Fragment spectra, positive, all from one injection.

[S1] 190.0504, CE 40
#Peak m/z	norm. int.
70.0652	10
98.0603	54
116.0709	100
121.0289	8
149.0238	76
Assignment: Tentative composition C10H8NO3+. The spectrum may be mixed. Observed at 1139 s.

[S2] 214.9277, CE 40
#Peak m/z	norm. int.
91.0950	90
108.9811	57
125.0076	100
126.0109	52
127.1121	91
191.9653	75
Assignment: Tentative composition CH6KO6P2+. This ion alone may not settle the call. The spectrum may be mixed. Observed at 1140 s.

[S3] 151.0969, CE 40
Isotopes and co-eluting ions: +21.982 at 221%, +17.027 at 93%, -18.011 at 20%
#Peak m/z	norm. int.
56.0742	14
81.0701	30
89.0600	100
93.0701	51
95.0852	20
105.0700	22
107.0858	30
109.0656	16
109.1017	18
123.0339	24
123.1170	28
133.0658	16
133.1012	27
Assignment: Tentatively Triethylene glycol, OCCOCCOCCO or a related isomer (C6H14O4, [M+H]+). Observed at 1138 s.

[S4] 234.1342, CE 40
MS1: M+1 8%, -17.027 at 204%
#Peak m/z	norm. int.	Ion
57.0701	4	C4H9+
83.0493	12	C5H7O+
89.0597	5	C4H9O2+
101.0598	5	C5H9O2+
111.0444	27	C6H7O2+
112.0735	8
129.0543	5	C6H9O3+
144.9933	46
155.0707	28	C8H11O3+ loss of C2H9NO2
173.0816	38	C8H13O4+ loss of C2H7NO
178.1232	15
199.0985	5
217.1075	100	C10H17O5+ loss of NH3
218.1549	4
Assignment: [M+NH4]+ of C10H16O5; probably Lactone G (AA-DEG), O=C1CCCCC(=O)OCCOCCO1 or a near isomer. Observed at 1141 s.
Structure candidates for C10H16O5 [M+NH4]+, most likely first: Lactone G (AA-DEG), O=C1CCCCC(=O)OCCOCCO1 41%; something else 59%

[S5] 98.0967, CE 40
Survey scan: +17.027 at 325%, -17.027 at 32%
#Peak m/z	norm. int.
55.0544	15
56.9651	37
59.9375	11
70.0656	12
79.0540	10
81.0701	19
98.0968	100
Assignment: Ion formula C6H12N+; adduct and structure open. Observed at 1141 s.

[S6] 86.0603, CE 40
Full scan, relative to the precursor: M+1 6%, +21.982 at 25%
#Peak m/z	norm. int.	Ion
58.0654	4	C3H8N+ loss of CO
69.0339	8	C4H5O+ loss of NH3
69.0576	5
86.0602	100	C4H8NO+ precursor
Assignment: C4H8NO+; most likely C4H7NO as [M+H]+. No structure assigned. Observed at 1139 s.
Structure candidates for C4H7NO [M+H]+, most likely first: Methacrylamide, C=C(C)C(N)=O 16%; 3-aminobut-3-en-2-one, C=C(N)C(C)=O 10%; 2H-oxet-3-ylmethanamine, NCC1=COC1 6%; 2-aminobut-3-enal, C=CC(N)C=O 4%; 2-(aminomethyl)prop-2-enal, C=C(C=O)CN 4%; something else 60%

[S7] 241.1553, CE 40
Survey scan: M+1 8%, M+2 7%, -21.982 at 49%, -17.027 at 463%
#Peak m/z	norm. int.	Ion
125.1077	76	C7H13N2+
126.0918	14	C7H12NO+
141.0309	5
171.1134	100	C8H15N2O2+ loss of C4H6O
172.0975	5	C8H14NO3+ loss of C4H7N
199.9400	4
235.9631	15
241.1553	84	C12H21N2O3+ precursor
Assignment: Tentative composition C12H21N2O3+. Observed at 1142 s.

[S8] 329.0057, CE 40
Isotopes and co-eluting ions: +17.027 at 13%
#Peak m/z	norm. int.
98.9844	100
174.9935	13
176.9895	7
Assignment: Tentative composition C9H19Cl3O4P+. What was isolated is the M+2 isotope of that ion. Observed at 1141 s.

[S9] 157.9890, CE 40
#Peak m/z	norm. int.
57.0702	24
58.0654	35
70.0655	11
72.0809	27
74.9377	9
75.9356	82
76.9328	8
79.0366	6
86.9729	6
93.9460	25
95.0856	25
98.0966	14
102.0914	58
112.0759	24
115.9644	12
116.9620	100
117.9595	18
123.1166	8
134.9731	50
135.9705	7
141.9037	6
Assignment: No confident match or formula. The spectrum may be mixed. Observed at 1140 s.

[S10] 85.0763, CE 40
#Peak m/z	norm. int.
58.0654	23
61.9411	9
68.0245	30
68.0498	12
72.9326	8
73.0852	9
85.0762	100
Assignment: Ion formula C4H9N2+; adduct and structure open. This scan alone may not settle the call. Observed at 1142 s.

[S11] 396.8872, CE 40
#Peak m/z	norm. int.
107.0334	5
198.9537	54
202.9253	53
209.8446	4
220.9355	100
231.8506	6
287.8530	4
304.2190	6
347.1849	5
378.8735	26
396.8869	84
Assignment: Likely inorganic or metal-containing ion. The spectrum may be mixed. Observed at 1139 s.

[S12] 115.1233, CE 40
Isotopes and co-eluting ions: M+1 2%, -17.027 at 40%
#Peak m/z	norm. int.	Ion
55.0547	18	C4H7+ loss of C2H8N2
69.0703	24	C5H9+ loss of CH6N2
72.0810	100	C4H10N+ loss of C2H5N
73.9536	15
74.9377	47
98.0967	13	C6H12N+ loss of NH3
Assignment: C6H15N2+; most likely C6H14N2 as [M+H]+. No structure assigned. Observed at 1140 s.

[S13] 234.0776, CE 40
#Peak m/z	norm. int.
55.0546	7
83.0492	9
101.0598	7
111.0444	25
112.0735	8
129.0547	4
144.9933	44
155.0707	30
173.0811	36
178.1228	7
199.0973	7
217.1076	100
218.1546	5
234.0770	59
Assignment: Tentative composition C7H17NNaO4S+. The spectrum may be mixed. Observed at 1140 s.

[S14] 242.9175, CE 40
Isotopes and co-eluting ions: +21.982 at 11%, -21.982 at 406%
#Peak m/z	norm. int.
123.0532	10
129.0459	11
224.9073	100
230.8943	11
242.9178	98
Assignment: Likely inorganic or metal-containing ion. Observed at 1140 s.

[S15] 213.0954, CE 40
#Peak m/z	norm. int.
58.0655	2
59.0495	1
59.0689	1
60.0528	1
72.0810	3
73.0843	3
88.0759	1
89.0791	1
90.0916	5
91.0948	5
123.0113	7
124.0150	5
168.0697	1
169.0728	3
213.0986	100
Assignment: Fragments with one fitting formula: 90.0916 C4H12NO+, 88.0759 C4H10NO+, 59.0495 C3H7O+, 58.0655 C3H8N+. The spectrum may be mixed. Observed at 1141 s.

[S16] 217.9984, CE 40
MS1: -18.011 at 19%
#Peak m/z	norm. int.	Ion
98.9845	20
158.9611	74	CH5O5P2+ loss of C2H5NO
176.9717	100	CH7O6P2+ loss of C2H3N
Assignment: Tentative composition C3H10NO6P2+. Likely class: Organic phosphonic acids and derivatives. Observed at 1139 s.

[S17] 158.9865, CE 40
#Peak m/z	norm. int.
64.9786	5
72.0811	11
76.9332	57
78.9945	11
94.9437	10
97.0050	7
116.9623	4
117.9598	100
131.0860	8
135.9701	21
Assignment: Likely inorganic or metal-containing ion. The spectrum may be mixed. Observed at 1142 s.

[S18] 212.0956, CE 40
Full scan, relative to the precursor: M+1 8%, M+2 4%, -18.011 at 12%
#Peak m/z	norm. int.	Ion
58.0655	20	C3H8N+
59.0495	14	C3H7O+
72.0810	65	C4H10N+
88.0755	9	C4H10NO+
90.0916	100	C4H12NO+
123.0110	6	C3H7O3S+ loss of C4H11NO
125.0071	99
140.9999	5
170.0641	35
Assignment: C7H18NO4S+; most likely C7H17NO4S as [M+H]+. No structure assigned. Likely class: Organic sulfonic acids and derivatives. Observed at 1141 s.
Structure candidates for C7H17NO4S [M+H]+, most likely first: C[N+](C)(CCO)CCCS(=O)(=O)[O-] 33%; CCN(CCO)CCCS(=O)(=O)O (in silico) 4%; something else 63%

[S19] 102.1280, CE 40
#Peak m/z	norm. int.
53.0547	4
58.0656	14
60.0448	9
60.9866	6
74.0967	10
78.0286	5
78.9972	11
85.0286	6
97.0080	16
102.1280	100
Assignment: C6H16N+; most likely C6H15N as [M+H]+. No structure assigned. The spectrum may be mixed. Observed at 1142 s.

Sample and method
MS platform: Thermo Q Exactive HF-X Orbitrap
Run type: pooled QC
Method: positive ion data-dependent MS/MS
Sample: chromatography: HILIC; SeQuant ZIC- pHILIC (150 x 2.1mm,5um); material: Blood (serum)
Project: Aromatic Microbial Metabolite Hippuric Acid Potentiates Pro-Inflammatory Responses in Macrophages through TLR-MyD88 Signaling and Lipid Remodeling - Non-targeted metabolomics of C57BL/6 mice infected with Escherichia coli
